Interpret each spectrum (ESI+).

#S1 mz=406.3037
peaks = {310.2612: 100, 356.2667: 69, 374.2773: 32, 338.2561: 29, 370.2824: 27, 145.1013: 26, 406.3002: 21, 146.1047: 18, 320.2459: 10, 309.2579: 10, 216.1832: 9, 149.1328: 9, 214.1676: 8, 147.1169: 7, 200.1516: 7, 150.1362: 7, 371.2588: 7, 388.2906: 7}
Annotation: Mass differences fit CH4O to 374.2773, 2 H2O to 370.2824. Best ion formula, uncertain: C25H41O4+. What was isolated is the M+1 isotope of that ion. Elutes at 9.4 min.

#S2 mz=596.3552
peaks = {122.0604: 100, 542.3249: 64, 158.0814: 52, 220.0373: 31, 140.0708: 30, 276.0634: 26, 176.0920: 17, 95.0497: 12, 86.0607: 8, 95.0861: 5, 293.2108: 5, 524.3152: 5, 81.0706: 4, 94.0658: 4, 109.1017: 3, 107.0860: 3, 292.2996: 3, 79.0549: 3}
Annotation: Mass differences fit 3 H2O to 542.3249. Fragments with one fitting formula: 158.0814 C7H12NO3+, 122.0604 C7H8NO+, 95.0861 C7H11+, 95.0497 C6H7O+, 86.0607 C4H8NO+. Candidate ion formulas, none certain: C28H55NO10P+, score 0.29. Elutes at 9.4 min.

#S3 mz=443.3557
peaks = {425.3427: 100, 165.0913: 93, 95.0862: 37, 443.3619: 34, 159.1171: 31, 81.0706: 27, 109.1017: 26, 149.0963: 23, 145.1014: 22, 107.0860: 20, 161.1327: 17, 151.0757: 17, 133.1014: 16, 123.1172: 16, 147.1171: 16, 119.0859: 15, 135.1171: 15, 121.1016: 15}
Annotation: Fragments with one fitting formula: 161.1327 C12H17+, 159.1171 C12H15+, 149.0963 C10H13O+, 145.1014 C11H13+, 109.1017 C8H13+, 107.0860 C8H11+, 95.0862 C7H11+, 81.0706 C6H9+. Elutes at 9.4 min.

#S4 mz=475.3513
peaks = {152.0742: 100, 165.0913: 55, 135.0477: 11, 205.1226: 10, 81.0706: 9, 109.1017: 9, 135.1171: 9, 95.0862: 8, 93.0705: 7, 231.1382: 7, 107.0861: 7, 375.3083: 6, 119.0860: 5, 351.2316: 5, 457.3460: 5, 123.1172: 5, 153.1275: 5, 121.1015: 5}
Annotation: Fragments with one fitting formula: 135.1171 C10H15+, 123.1172 C9H15+, 119.0860 C9H11+, 109.1017 C8H13+, 107.0861 C8H11+, 95.0862 C7H11+, 93.0705 C7H9+, 81.0706 C6H9+. Elutes at 9.5 min.

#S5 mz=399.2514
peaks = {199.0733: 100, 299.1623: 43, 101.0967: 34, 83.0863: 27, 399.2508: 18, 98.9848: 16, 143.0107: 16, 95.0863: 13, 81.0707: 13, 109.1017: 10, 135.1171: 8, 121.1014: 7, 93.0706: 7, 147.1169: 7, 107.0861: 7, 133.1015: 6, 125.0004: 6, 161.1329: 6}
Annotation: Fragment formulas: 299.1623 C12H28O6P+, 199.0733 C6H16O5P+. Likely Tri(butoxyethyl)phosphate, CCCCOCCOP(=O)(OCCOCCCC)OCCOCCCC (C18H39O7P, [M+H]+). Likely class: Organic phosphoric acids and derivatives. (p = 0.89). Elutes at 9.5 min.
Candidates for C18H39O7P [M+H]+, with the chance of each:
  Tri(butoxyethyl)phosphate, CCCCOCCOP(=O)(OCCOCCCC)OCCOCCCC 89%
  other 11%

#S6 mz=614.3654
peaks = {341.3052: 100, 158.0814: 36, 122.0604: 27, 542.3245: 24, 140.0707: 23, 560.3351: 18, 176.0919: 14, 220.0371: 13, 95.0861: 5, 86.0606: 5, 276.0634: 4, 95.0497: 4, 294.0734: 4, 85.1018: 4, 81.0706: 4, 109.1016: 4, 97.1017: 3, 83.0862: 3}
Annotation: Mass differences fit 3 H2O to 560.3351. Fragments with one fitting formula: 122.0604 C7H8NO+, 95.0861 C7H11+. Candidate ion formulas, none certain: C30H52N3O10+, score 0.40. Elutes at 9.6 min.

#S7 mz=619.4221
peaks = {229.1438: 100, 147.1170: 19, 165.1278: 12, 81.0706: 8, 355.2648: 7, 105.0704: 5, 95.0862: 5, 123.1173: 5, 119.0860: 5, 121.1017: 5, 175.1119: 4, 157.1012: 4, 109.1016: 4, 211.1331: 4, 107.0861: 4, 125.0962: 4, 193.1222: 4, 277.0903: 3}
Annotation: Fragments with one fitting formula: 165.1278 C11H17O+, 147.1170 C11H15+, 123.1173 C9H15+, 105.0704 C8H9+, 95.0862 C7H11+, 81.0706 C6H9+. Candidate ion formulas, none certain: C36H59O8+, score 0.74. If right, neutral C36H58O8, [M+H]+. Elutes at 9.6 min.

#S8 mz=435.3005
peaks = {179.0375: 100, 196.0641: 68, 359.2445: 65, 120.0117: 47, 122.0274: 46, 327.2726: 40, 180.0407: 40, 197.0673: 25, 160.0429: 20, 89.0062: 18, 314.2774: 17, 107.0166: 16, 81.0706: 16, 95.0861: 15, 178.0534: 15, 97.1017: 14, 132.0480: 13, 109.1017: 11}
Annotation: Fragments with one fitting formula: 109.1017 C8H13+, 97.1017 C7H13+, 95.0861 C7H11+, 81.0706 C6H9+. Elutes at 9.6 min.

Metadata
Organism or sample type: Mus musculus
MS platform: Q Exactive
Study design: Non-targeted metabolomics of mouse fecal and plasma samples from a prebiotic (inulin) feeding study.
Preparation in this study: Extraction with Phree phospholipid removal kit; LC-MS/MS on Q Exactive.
Material: feces
Extract: Phree phospholipid removal kit
Treatment: inulin prebiotic
Study: Plasma and Fecal Samples
Tags: metabolomics, plasma
Accession: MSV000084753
